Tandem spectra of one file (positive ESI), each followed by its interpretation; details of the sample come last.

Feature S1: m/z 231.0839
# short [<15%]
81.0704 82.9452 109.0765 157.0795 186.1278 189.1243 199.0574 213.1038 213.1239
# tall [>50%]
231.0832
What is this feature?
Mass differences fit CH4O to 199.0574. By mass alone: 109.0765 C6H9N2+, 81.0704 C6H9+. No confident formula. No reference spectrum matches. RT 42 s.

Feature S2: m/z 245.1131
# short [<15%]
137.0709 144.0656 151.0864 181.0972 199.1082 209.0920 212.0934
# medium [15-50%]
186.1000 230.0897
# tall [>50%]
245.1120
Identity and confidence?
Mass differences fit 2 H2O to 209.0920, CH2O2 + H2O to 181.0972. By mass alone: 151.0864 C8H11N2O+, 144.0656 C6H10NO3+, 137.0709 C7H9N2O+. No confident formula. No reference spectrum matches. RT 43 s.

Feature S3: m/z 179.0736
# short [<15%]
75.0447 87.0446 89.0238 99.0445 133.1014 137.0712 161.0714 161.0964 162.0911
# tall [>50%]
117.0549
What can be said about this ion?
Formula candidates: C7H15O3S+, score 0.86. Top candidate: [M+H]+ of C7H14O3S. If C7H15O3S+: main product ions: 117.0549 C5H9O3+, 99.0445 C5H7O2+, 89.0238 C3H5O3+, 75.0447 C3H7O2+. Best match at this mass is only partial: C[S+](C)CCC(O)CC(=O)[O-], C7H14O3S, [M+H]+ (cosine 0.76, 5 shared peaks). RT 43 s.

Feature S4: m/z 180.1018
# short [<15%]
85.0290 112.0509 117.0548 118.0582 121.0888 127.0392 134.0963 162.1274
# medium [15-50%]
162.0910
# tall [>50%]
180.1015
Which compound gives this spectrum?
Mass differences fit H2O to 162.0910, CH2O2 to 134.0963. Formula candidates: C10H14NO2+, score 0.84. Top candidate: [M+H]+ of C10H13NO2. If C10H14NO2+: fragment formulas: 162.0910 C10H12NO+, 134.0963 C9H12N+, 85.0290 C4H5O2+. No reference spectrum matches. RT 44 s.

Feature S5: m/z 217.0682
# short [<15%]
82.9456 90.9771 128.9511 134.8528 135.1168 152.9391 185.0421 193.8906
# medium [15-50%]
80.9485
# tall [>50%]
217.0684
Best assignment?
Likely inorganic or metal-containing ion. RT 45 s.

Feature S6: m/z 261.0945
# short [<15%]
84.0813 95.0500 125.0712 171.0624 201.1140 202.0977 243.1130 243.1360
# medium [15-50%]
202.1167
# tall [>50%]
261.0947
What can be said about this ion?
By mass alone: 125.0712 C6H9N2O+, 84.0813 C5H10N+. No confident formula. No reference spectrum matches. RT 51 s.

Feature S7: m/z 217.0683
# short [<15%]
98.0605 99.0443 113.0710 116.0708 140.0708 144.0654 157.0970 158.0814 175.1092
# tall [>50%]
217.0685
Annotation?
By mass alone: 144.0654 C6H10NO3+, 140.0708 C7H10NO2+, 113.0710 C5H9N2O+, 98.0605 C5H8NO+. No confident formula. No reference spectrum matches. RT 52 s.

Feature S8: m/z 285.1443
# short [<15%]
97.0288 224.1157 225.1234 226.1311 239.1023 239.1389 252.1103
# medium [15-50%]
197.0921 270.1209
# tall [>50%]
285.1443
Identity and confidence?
[M+H]+ of C13H20N2O5, probably Palythene, CC=CNC1=C(OC)C(=NCC(=O)O)CC(O)(CO)C1. Likely class: Carboxylic acids and derivatives. RT 52 s.
Peaks: m/z 285.1443 precursor; m/z 270.1209 C12H18N2O5+•; m/z 252.1103 C12H16N2O4+•; m/z 239.1389 C12H19N2O3+ (CH2O2 lost); m/z 239.1023 C11H15N2O4+ (C2H6O lost); m/z 226.1311 C11H18N2O3+•; m/z 225.1234 C11H17N2O3+ (piece *N=C1CC(O)(CO)CC(NC=CC)=C1OC); m/z 224.1157 C11H16N2O3+•; m/z 197.0921 C9H13N2O3+ (C4H8O2 lost); m/z 97.0288 C5H5O2+
Possible structures for C13H20N2O5 [M+H]+ (probability): Palythene, CC=CNC1=C(OC)C(=NCC(=O)O)CC(O)(CO)C1: 76%; none of these: 24%

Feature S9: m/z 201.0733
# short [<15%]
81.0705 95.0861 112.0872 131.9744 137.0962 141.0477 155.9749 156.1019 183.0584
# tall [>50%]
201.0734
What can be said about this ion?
No confident formula. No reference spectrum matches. RT 53 s.

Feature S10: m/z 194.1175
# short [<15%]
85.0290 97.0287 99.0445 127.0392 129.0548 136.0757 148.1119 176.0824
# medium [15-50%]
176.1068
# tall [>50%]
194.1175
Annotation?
Mass differences fit H2O to 176.1068, CH2O2 to 148.1119. By mass alone: 136.0757 C8H10NO+, 99.0445 C5H7O2+, 97.0287 C5H5O2+, 85.0290 C4H5O2+. No confident formula. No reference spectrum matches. RT 54 s.

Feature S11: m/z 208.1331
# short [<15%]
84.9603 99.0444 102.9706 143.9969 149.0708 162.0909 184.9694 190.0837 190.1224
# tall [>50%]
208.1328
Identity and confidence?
Ion formula probably C12H18NO2+. RT 54 s.

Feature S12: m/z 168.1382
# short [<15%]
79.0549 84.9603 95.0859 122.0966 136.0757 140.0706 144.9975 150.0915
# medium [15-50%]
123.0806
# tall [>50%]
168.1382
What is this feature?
Likely formula C10H17NO ([M+H]+, ion C10H18NO+). RT 55 s.

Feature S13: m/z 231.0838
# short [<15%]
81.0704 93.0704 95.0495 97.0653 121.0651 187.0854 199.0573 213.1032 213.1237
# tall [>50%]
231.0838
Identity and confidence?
Mass differences fit CH4O to 199.0573. By mass alone: 121.0651 C8H9O+, 95.0495 C6H7O+, 93.0704 C7H9+, 81.0704 C6H9+. No confident formula. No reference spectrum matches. RT 57 s.

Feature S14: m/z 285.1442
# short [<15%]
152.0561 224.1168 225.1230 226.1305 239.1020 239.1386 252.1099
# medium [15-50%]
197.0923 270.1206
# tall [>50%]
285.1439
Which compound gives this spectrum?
[M+H]+ of C13H20N2O5, probably Palythene, CC=CNC1=C(OC)C(=NCC(=O)O)CC(O)(CO)C1. Likely class: Carboxylic acids and derivatives. RT 58 s.
Peaks: m/z 285.1439 precursor; m/z 270.1206 C12H18N2O5+•; m/z 239.1386 C12H19N2O3+ (CH2O2 lost); m/z 225.1230 C11H17N2O3+ (piece *N=C1CC(O)(CO)CC(NC=CC)=C1OC); m/z 224.1168 C11H16N2O3+•; m/z 197.0923 C9H13N2O3+ (C4H8O2 lost); m/z 152.0561 C4H10NO5+
Possible structures for C13H20N2O5 [M+H]+ (probability): Palythene, CC=CNC1=C(OC)C(=NCC(=O)O)CC(O)(CO)C1: 73%; none of these: 27%

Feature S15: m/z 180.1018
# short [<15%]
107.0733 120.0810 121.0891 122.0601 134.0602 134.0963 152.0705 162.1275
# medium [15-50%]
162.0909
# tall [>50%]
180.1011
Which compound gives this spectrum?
Likely formula C10H13NO2 ([M+H]+, ion C10H14NO2+). RT 59 s.
Peaks: m/z 180.1011 precursor; m/z 162.0909 C10H12NO+ (H2O lost); m/z 152.0705 C8H10NO2+ (C2H4 lost); m/z 134.0963 C9H12N+ (CH2O2 lost); m/z 134.0602 C8H8NO+ (C2H6O lost); m/z 122.0601 C7H8NO+ (C3H6O lost); m/z 120.0810 C8H10N+ (C2H4O2 lost); m/z 107.0733 C7H9N+•

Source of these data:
Source given for the study: environmental samples
Instrument: Q Exactive
Material: seawater extracted on PPL resin
Time: 20 h
Treatment: xenobiotic mix spike
Storage ph: 7
Dose: 10 ng
Setting: coastal seawater pier
Title: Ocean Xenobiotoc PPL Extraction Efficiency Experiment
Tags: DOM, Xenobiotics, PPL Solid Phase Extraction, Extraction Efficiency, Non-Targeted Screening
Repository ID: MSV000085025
